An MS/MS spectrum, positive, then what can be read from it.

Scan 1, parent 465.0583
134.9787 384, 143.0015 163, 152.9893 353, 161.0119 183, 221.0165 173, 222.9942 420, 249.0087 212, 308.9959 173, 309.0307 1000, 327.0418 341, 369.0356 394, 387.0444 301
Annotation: Unassigned.
